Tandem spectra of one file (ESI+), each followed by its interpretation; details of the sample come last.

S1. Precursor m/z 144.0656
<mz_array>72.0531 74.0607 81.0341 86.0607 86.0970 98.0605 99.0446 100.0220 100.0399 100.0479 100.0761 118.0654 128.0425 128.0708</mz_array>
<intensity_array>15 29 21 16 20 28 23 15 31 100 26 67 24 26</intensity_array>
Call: Neutral losses: CO2 to 100.0761, CH3NO to 99.0446, CH2O2 to 98.0605. Ion formula C6H10NO3+; adduct and structure open. Some main peaks are unassigned, so the spectrum may be mixed. RT 4.0 min.

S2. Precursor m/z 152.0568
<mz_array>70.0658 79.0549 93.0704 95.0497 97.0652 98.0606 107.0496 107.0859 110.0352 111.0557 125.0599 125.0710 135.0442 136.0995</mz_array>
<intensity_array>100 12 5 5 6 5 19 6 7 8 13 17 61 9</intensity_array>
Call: Best ion formula, uncertain: C5H6N5O+. This scan alone may not settle the call. Some main peaks are unassigned, so the spectrum may be mixed. RT 4.0 min.

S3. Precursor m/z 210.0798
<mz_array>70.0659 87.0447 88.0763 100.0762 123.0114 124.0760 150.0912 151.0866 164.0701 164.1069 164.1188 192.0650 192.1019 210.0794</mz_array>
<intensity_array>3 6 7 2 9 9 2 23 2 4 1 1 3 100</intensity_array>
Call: Best ion formula, uncertain: C7H16NO4S+. Likely class: Oxazinanes. RT 4.0 min.

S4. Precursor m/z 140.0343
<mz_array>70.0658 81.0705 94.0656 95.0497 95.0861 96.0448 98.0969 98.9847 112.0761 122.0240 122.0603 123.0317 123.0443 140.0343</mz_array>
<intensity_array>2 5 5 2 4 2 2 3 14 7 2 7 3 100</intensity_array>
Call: Neutral losses: H2O to 122.0240, CO2 to 96.0448. C6H6NO3+; most likely C6H5NO3 as [M+H]+. No structure assigned. RT 4.0 min.

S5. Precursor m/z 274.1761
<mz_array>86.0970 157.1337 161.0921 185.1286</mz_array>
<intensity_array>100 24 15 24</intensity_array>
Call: Main product ions: 185.1286 C9H17N2O2+, 157.1337 C8H17N2O+, 86.0970 C5H12N+. C12H24N3O4+; most likely C12H23N3O4 as [M+H]+. No structure assigned. Likely class: Polypeptides. RT 4.0 min.
Ranked candidates for C12H23N3O4 [M+H]+: Ile-Ala-Ala, CCC(C)C(N)C(=O)NC(C)C(=O)NC(C)C(=O)O, p=0.13; Leu-Ala-Ala, CC(C)CC(N)C(=O)NC(C)C(=O)NC(C)C(=O)O, p=0.07; Ala-Ile-Ala, CCC(C)C(NC(=O)C(C)N)C(=O)NC(C)C(=O)O, p=0.05; Ala-Leu-Ala, CC(C)CC(NC(=O)C(C)N)C(=O)NC(C)C(=O)O, p=0.03; something else, p=0.72

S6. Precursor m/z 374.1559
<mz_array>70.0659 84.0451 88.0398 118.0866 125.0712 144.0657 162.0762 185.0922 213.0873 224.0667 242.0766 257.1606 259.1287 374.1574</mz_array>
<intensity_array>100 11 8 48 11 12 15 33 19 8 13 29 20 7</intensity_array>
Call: Main product ions: 185.0922 C8H13N2O3+, 118.0866 C5H12NO2+, 70.0659 C4H8N+. C15H24N3O8+; most likely C15H23N3O8 as [M+H]+. No structure assigned. RT 4.0 min.

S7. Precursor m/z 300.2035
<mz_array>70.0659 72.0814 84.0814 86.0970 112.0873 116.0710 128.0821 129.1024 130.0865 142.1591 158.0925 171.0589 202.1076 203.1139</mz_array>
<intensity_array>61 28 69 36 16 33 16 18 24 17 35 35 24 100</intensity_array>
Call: By mass alone: 158.0925 C6H12N3O2+, 142.1591 C9H20N+, 129.1024 C6H13N2O+, 128.0821 C5H10N3O+, 112.0873 C5H10N3+, 86.0970 C5H12N+, 84.0814 C5H10N+, 72.0814 C4H10N+. Commonly read as 86.0970 (leucine or isoleucine immonium), 84.0814 (lysine or pipecolate immonium), though other structures fit. RT 4.1 min.

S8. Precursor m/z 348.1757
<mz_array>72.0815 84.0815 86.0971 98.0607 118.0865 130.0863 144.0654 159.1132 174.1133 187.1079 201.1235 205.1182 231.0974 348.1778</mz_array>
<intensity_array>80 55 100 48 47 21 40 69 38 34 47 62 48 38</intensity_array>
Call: Best ion formula, uncertain: C14H26N3O7+. RT 4.1 min.
Ranked candidates for C14H25N3O7 [M+H]+: CC(C)C(NC(=O)C(CO)NC(=O)CCCC(N)C(=O)O)C(=O)O, p=0.15; CCCC(NC(=O)C(CO)NC(=O)CCCC(N)C(=O)O)C(=O)O, p=0.07; something else, p=0.78

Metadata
Organism or sample type: Streptomyces cattleya
Acquired on: Q Exactive
Run details: genotype: wild type; medium: R5A; extract: PBS
Study: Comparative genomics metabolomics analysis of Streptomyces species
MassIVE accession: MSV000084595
